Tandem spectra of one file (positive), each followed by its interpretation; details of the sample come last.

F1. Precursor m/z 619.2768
114.909 (4), 408.191 (14, C23H26N3O4+), 451.176 (5, C26H27O7+), 452.181 (100, C24H26N3O6+), 452.243 (7, C27H34NO5+), 482.192 (77, C25H28N3O7+), 589.265 (21, C32H37N4O7+), 619.274 (66, precursor)
Best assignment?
C33H39N4O8+; most likely C33H38N4O8 as [M+H]+. No structure assigned. Elutes at 314 s.

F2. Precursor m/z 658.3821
72.081 (4), 114.128 (100), 150.055 (9, C8H8NO2+), 158.117 (52, C8H16NO2+), 192.101 (14), 261.123 (9), 337.034 (9), 555.282 (12, C28H43O11+), 597.328 (13, C31H49O11+)
Best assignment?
Ion formula probably C33H56NO12+. Another ion of the same compound would help confirm this. Elutes at 314 s.

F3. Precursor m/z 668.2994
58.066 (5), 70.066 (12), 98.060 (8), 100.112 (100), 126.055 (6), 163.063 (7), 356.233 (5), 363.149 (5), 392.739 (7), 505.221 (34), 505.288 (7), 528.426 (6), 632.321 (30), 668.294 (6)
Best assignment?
Small ions: 126.055 C6H8NO2+, 100.112 C6H14N+, 98.060 C5H8NO+, 70.066 C4H8N+. Elutes at 315 s.

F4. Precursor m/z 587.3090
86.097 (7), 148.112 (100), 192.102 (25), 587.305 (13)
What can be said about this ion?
Ion formula probably C29H47O12+. This scan alone may not settle the call. Some main peaks are unassigned, so the spectrum may be mixed. Elutes at 320 s.

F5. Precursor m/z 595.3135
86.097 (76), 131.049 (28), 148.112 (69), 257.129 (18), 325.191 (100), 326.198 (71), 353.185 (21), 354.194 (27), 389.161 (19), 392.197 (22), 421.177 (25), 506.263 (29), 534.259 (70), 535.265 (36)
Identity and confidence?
Small ions: 148.112 C10H14N+, 86.097 C5H12N+. Often a marker: 86.097 (leucine or isoleucine immonium); isomers are possible. Elutes at 321 s.

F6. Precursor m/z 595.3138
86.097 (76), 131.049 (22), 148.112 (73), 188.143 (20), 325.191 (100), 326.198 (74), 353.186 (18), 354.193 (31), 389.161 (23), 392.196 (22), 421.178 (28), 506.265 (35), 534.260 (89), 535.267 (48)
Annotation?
Small ions: 148.112 C10H14N+, 86.097 C5H12N+. Often a marker: 86.097 (leucine or isoleucine immonium); isomers are possible. Elutes at 322 s.

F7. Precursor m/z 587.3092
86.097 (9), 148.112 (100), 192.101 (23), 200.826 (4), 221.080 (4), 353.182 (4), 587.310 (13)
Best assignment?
Ion formula probably C29H47O12+. This scan alone may not settle the call. Some main peaks are unassigned, so the spectrum may be mixed. Elutes at 322 s.

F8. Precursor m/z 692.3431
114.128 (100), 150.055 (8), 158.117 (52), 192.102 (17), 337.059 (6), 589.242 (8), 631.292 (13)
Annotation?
Small ions: 114.128 C7H16N+. Ranked ion formulas (unconfirmed): C39H50NO10+ (score 0.41, explains 87%). Elutes at 323 s.

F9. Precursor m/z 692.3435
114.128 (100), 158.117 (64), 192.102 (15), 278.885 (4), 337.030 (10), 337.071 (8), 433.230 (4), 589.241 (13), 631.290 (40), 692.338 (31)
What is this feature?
Small ions: 114.128 C7H16N+. Ranked ion formulas (unconfirmed): C39H50NO10+ (score 0.41, explains 91%). Elutes at 324 s.

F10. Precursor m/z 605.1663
137.060 (100, C8H9O2+), 285.039 (15, C15H9O6+), 303.050 (15, C15H11O7+), 375.087 (4, C22H15O6+), 377.102 (11, C22H17O6+), 421.091 (7, C23H17O8+), 423.108 (5, C23H19O8+), 439.105 (6, C23H19O9+), 451.103 (19, C24H19O9+), 469.116 (6, C24H21O10+), 543.165 (8, C31H27O9+)
Which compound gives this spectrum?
C32H29O12+; most likely C32H28O12 as [M+H]+. No structure assigned. This scan alone may not settle the call. Elutes at 326 s.

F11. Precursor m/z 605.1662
137.060 (100, C8H9O2+), 285.039 (14, C15H9O6+), 303.050 (17, C15H11O7+), 337.040 (6, C11H13O12+), 337.076 (6, C12H17O11+), 375.087 (7, C22H15O6+), 377.100 (12, C22H17O6+), 421.093 (9, C23H17O8+), 423.106 (5, C23H19O8+), 439.105 (7, C23H19O9+), 451.100 (24, C24H19O9+), 469.114 (9, C24H21O10+), 543.168 (6, C31H27O9+), 605.165 (5, precursor)
Identity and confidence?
C32H29O12+; most likely C32H28O12 as [M+H]+. No structure assigned. This scan alone may not settle the call. Elutes at 328 s.

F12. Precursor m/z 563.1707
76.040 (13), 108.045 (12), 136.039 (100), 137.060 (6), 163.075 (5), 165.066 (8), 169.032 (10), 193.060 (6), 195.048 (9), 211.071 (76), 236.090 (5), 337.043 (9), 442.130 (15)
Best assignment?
Small ions: 108.045 C6H6NO+, 76.040 C2H6NO2+. Elutes at 329 s.

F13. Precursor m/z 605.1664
137.060 (100, C8H9O2+), 285.039 (19, C15H9O6+), 303.049 (16, C15H11O7+), 323.845 (4), 375.086 (6, C22H15O6+), 377.101 (13, C22H17O6+), 421.092 (7, C23H17O8+), 423.107 (6, C23H19O8+), 451.103 (29, C24H19O9+), 469.110 (10), 543.163 (5, C31H27O9+), 566.309 (4)
Best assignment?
C32H29O12+; most likely C32H28O12 as [M+H]+. No structure assigned. This scan alone may not settle the call. Elutes at 329 s.

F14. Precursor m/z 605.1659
137.060 (100, C8H9O2+), 187.914 (6), 190.221 (5), 285.038 (11), 303.048 (17), 343.687 (6), 375.086 (7, C22H15O6+), 377.100 (8), 421.093 (13, C23H17O8+), 423.109 (8, C23H19O8+), 439.099 (8), 442.306 (6), 451.101 (22, C24H19O9+), 543.167 (8, C31H27O9+)
Which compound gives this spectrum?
C32H29O12+; most likely C32H28O12 as [M+H]+. No structure assigned. This scan alone may not settle the call. Elutes at 330 s.

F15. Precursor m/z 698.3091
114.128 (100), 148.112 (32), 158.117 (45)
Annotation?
Small ions: 148.112 C10H14N+, 114.128 C7H16N+. Elutes at 331 s.

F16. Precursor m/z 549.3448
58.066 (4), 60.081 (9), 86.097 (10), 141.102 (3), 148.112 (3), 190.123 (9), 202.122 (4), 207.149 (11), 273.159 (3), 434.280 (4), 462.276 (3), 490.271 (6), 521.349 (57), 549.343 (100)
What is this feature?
Neutral losses: CO to 521.349, C3H9N to 490.271. Small ions: 141.102 C7H13N2O+, 86.097 C5H12N+, 60.081 C3H10N+, 58.066 C3H8N+. Often a marker: 86.097 (leucine or isoleucine immonium); isomers are possible. Elutes at 331 s.

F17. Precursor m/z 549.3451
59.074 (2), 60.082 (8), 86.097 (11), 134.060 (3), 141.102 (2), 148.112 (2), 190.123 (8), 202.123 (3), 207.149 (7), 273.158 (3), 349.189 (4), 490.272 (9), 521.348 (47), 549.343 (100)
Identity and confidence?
Neutral losses: C3H9N to 490.272. Small ions: 148.112 C10H14N+, 141.102 C7H13N2O+, 86.097 C5H12N+, 60.082 C3H10N+. Often a marker: 86.097 (leucine or isoleucine immonium); isomers are possible. Elutes at 332 s.

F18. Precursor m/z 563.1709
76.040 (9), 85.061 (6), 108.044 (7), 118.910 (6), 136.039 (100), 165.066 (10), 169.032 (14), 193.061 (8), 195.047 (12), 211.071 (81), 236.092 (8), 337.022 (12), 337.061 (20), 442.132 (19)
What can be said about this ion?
Small ions: 108.044 C6H6NO+, 76.040 C2H6NO2+. Elutes at 333 s.

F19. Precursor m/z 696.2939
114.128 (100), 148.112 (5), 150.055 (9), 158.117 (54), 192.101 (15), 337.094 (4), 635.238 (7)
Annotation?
Small ions: 148.112 C10H14N+, 114.128 C7H16N+. Ranked ion formulas (unconfirmed): C26H50NO20+ (score 0.40, explains 81%). Elutes at 336 s.

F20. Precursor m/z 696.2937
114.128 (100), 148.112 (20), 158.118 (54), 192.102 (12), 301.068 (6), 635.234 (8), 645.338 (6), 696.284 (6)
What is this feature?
Small ions: 148.112 C10H14N+, 114.128 C7H16N+. Elutes at 337 s.

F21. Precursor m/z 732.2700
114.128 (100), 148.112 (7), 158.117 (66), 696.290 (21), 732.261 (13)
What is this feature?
Small ions: 148.112 C10H14N+, 114.128 C7H16N+. Elutes at 341 s.

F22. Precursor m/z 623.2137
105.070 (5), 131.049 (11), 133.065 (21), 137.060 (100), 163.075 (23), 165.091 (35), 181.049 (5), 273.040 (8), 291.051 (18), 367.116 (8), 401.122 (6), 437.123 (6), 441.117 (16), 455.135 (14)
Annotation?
Small ions: 105.070 C8H9+. Ranked ion formulas (unconfirmed): C33H35O12+ (score 0.38, explains 92%). Elutes at 342 s.

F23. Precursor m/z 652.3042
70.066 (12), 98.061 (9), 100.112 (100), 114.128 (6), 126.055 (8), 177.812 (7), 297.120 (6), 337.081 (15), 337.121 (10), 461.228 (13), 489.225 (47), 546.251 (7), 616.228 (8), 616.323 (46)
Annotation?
Small ions: 126.055 C6H8NO2+, 114.128 C7H16N+, 100.112 C6H14N+, 98.061 C5H8NO+, 70.066 C4H8N+. Elutes at 343 s.

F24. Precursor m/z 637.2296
105.071 (8, C8H9+), 115.039 (10, C5H7O3+), 131.050 (10, C9H7O+), 133.065 (26, C9H9O+), 137.060 (100, C8H9O2+), 163.075 (30, C10H11O2+), 165.091 (46, C10H13O2+), 181.049 (75), 305.066 (22), 337.091 (15), 377.106 (8, C14H18N4NaO7+), 455.133 (16), 469.151 (8), 619.224 (9)
What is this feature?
Ion formula probably C33H34N4NaO8+. Another ion of the same compound would help confirm this. Elutes at 351 s.

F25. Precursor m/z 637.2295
105.070 (8, C8H9+), 131.049 (14, C9H7O+), 133.065 (25, C9H9O+), 137.060 (100, C8H9O2+), 163.075 (24, C10H11O2+), 165.092 (37, C10H13O2+), 181.049 (58, C9H9O4+), 305.065 (40, C15H13O7+), 337.096 (12), 451.139 (7, C25H23O8+), 455.132 (10), 469.150 (12, C25H25O9+), 548.020 (7), 619.218 (16, C32H36NaO11+)
Which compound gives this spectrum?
Ion formula probably C32H38NaO12+. This scan alone may not settle the call. Elutes at 351 s.
Candidates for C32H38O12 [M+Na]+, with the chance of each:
  buddlenol C, COc1cc(C(O)C(CO)Oc2c(OC)cc(C3OCC4C(c5cc(OC)c(O)c(OC)c5)OCC34)cc2OC)ccc1O, p=0.17
  COc1cc(C2OCC3C(c4cc(OC)c(OC(CO)C(O)c5cccc(O)c5OC)c(OC)c4)OCC23)cc(OC)c1O, p=0.04
  not listed, p=0.79

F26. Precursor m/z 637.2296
105.071 (8, C8H9+), 131.050 (15, C9H7O+), 133.065 (21, C9H9O+), 137.060 (100, C8H9O2+), 153.055 (6, C8H9O3+), 163.075 (23, C10H11O2+), 165.091 (39, C10H13O2+), 181.049 (62), 271.096 (6), 305.066 (29), 337.120 (17), 455.135 (17), 469.150 (18), 619.222 (16)
Identity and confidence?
Ion formula probably C33H34N4NaO8+. Another ion of the same compound would help confirm this. Elutes at 352 s.

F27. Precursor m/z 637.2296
105.071 (5, C8H9+), 131.050 (11, C9H7O+), 133.065 (32, C9H9O+), 137.060 (100, C8H9O2+), 163.075 (25, C10H11O2+), 165.091 (44, C10H13O2+), 181.049 (53), 245.044 (6), 305.065 (48), 349.105 (6), 455.135 (14), 469.152 (12), 591.221 (5, C32H32N4NaO6+), 619.219 (19, C33H32N4NaO7+)
Best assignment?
Ion formula probably C33H34N4NaO8+. Another ion of the same compound would help confirm this. Elutes at 353 s.

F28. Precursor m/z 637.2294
105.070 (7, C8H9+), 131.049 (7, C9H7O+), 133.064 (28, C9H9O+), 137.060 (100, C8H9O2+), 153.055 (6, C8H9O3+), 163.075 (24, C10H11O2+), 165.091 (59, C10H13O2+), 181.049 (51, C9H9O4+), 305.065 (43), 349.108 (8, C21H17O5+), 451.139 (7), 455.133 (15), 469.146 (19, C23H26NaO9+), 619.216 (16, C32H36NaO11+)
Identity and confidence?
C32H38NaO12+; most likely C32H38O12 as [M+Na]+. No structure assigned. This scan alone may not settle the call. Elutes at 353 s.
Candidates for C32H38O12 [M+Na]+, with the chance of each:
  buddlenol C, COc1cc(C(O)C(CO)Oc2c(OC)cc(C3OCC4C(c5cc(OC)c(O)c(OC)c5)OCC34)cc2OC)ccc1O, p=0.17
  COc1cc(C2OCC3C(c4cc(OC)c(OC(CO)C(O)c5cccc(O)c5OC)c(OC)c4)OCC23)cc(OC)c1O, p=0.04
  not listed, p=0.79

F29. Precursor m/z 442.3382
57.034 (8, C3H5O+), 59.050 (100, C3H7O+), 115.075 (5, C6H11O2+), 117.091 (64, C6H13O2+), 175.133 (27, C9H19O3+), 233.174 (6, C12H25O4+), 337.165 (5), 425.310 (5, C21H45O8+)
Identity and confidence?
Likely PPG (7), CC(O)COC(C)COC(C)COC(C)COC(C)COC(C)COC(C)CO (C21H44O8, [M+NH4]+). Likely class: Organooxygen compounds. Elutes at 372 s.
Candidates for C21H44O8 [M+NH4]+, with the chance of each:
  PPG (7), CC(O)COC(C)COC(C)COC(C)COC(C)COC(C)COC(C)CO, p=0.86
  CC(O)COCC(C)OCC(C)OCC(C)OCC(C)OCC(C)OCC(C)O, p=0.03
  not listed, p=0.11

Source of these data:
Species: Encephalartos altensteinii
Acquired on: Orbitrap Fusion
Setting: botanical garden, adult live plants
Material: stem
Study: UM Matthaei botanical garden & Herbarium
